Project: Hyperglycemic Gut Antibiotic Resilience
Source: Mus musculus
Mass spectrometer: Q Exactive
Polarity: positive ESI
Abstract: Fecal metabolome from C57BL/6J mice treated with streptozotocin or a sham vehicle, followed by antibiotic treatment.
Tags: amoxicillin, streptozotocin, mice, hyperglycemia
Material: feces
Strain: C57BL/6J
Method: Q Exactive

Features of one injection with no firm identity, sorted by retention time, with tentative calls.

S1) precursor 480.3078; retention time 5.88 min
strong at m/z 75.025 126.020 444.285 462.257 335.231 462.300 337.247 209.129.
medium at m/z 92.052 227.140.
Precursor loses 2 H2O to 444.285. No confident formula. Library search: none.

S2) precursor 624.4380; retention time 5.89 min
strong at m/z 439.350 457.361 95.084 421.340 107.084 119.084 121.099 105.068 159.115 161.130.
No confident formula. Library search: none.

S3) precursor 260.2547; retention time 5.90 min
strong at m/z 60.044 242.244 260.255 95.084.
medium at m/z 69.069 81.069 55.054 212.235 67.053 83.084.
Precursor loses H2O to 242.244. By mass alone: 60.044 C2H6NO+, 55.054 C4H7+. No confident formula. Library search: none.

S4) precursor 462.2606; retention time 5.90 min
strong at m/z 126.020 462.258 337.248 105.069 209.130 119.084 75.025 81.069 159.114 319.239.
Candidate ion formulas, none certain: C20H42NNaO7P+, score 0.15. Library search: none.

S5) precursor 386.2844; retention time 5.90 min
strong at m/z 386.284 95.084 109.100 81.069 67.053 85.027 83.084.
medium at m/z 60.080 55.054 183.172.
By mass alone: 67.053 C5H7+, 60.080 C3H10N+, 55.054 C4H7+. No confident formula. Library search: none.

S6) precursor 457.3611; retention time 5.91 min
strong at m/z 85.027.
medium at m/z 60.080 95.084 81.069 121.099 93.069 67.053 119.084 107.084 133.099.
By mass alone: 60.080 C3H10N+. No confident formula. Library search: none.

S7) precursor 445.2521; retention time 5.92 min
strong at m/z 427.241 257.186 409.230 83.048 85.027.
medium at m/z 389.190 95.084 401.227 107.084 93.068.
Precursor loses H2O to 427.241, 2 H2O to 409.230, C4H8 to 389.190. Candidate ion formulas, none certain: C19H38N2NaO8+, score 0.15. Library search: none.

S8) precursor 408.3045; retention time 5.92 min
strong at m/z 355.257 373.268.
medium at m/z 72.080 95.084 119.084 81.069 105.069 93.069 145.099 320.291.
Precursor loses H2O + NH3 to 373.268. By mass alone: 72.080 C4H10N+. No confident formula. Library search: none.
